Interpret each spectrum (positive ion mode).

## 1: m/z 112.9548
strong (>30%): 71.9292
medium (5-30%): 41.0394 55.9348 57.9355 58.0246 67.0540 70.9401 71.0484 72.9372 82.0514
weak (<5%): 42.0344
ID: Reads as inorganic or metal-containing ion. Confidence 0.80.

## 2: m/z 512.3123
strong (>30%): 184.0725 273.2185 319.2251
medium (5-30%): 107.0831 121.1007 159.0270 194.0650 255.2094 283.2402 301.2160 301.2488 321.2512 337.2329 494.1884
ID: Small ions: 121.1007 C9H13+. No confident formula. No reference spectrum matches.

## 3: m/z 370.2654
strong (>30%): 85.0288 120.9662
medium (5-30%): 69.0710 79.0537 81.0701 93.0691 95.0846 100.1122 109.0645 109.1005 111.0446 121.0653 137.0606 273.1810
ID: Small ions: 109.0645 C7H9O+, 100.1122 C6H14N+, 81.0701 C6H9+, 79.0537 C6H7+. No confident formula. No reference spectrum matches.

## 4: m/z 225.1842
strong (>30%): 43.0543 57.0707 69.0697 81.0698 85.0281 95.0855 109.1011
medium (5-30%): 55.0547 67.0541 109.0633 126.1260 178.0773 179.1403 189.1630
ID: Best ion formula, uncertain: C14H25O2+. This spectrum alone may not be enough to confirm it. Confidence 0.59.
Annotated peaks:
- m/z 189.1630 C14H21+ loss of 2 H2O
- m/z 109.1011 C8H13+
- m/z 95.0855 C7H11+
- m/z 85.0281 C4H5O2+
- m/z 81.0698 C6H9+
- m/z 69.0697 C5H9+
- m/z 67.0541 C5H7+
- m/z 57.0707 C4H9+
- m/z 55.0547 C4H7+
- m/z 43.0543 C3H7+

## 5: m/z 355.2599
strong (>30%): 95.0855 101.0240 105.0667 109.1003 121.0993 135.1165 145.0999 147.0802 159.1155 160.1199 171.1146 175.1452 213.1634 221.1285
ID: Small ions: 135.1165 C10H15+, 95.0855 C7H11+. No confident formula. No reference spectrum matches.

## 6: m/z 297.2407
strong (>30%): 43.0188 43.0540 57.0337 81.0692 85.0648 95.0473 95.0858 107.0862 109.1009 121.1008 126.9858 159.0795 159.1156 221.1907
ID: Small ions: 121.1008 C9H13+, 109.1009 C8H13+, 95.0858 C7H11+, 85.0648 C5H9O+, 57.0337 C3H5O+, 43.0540 C3H7+. No confident formula. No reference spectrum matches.

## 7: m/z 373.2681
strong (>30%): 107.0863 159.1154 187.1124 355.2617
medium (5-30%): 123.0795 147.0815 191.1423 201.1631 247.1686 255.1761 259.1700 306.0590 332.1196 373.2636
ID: No confident formula. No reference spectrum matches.

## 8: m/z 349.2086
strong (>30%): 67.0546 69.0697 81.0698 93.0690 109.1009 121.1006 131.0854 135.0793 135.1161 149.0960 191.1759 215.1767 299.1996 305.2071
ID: Small ions: 149.0960 C10H13O+, 131.0854 C10H11+, 121.1006 C9H13+, 109.1009 C8H13+, 81.0698 C6H9+, 69.0697 C5H9+. No confident formula. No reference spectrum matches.

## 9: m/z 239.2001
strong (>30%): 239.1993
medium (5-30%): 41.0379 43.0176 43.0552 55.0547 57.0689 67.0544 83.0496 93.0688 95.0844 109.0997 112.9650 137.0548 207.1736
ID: Best ion formula, uncertain: C15H27O2+. Confidence 0.60.
Annotated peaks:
- m/z 239.1993 C15H27O2+ precursor
- m/z 207.1736 C14H23O+ loss of CH4O
- m/z 93.0688 C7H9+
- m/z 83.0496 C5H7O+
- m/z 67.0544 C5H7+
- m/z 57.0689 C4H9+
- m/z 55.0547 C4H7+
- m/z 43.0552 C3H7+
- m/z 43.0176 C2H3O+
- m/z 41.0379 C3H5+

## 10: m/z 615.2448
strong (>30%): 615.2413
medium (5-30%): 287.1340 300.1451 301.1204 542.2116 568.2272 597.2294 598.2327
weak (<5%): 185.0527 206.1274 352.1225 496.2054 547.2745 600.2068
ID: Best ion formula, uncertain: C33H35N4O8+. This spectrum alone may not be enough to confirm it.

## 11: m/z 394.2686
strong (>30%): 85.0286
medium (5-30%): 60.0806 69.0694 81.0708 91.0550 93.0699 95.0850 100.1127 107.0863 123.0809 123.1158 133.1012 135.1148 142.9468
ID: Small ions: 133.1012 C10H13+, 95.0850 C7H11+, 93.0699 C7H9+, 85.0286 C4H5O2+, 69.0694 C5H9+, 60.0806 C3H10N+. No confident formula. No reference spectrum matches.

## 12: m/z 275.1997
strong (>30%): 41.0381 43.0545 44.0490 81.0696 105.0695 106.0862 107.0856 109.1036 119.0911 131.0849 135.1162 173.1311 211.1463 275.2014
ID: Composition C18H27O2+; not identified further. A better scan would help confirm this.

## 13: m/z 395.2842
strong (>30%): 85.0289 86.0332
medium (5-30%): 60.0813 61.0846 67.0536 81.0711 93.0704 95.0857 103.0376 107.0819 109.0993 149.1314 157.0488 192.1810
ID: Small ions: 95.0857 C7H11+. No confident formula. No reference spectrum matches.

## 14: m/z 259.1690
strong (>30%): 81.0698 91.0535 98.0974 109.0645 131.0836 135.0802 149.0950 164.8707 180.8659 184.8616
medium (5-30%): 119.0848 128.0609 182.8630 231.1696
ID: Best ion formula, uncertain: C17H23O2+. Much of the strong signal is not assigned to this ion.

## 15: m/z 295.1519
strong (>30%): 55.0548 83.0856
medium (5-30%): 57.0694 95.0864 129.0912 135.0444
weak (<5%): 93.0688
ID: Small ions: 129.0912 C7H13O2+, 83.0856 C6H11+, 57.0694 C4H9+. No confident formula. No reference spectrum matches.

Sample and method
Source: Homo sapiens
Acquired on: 6545 Q-TOF LC/MS
Dataset: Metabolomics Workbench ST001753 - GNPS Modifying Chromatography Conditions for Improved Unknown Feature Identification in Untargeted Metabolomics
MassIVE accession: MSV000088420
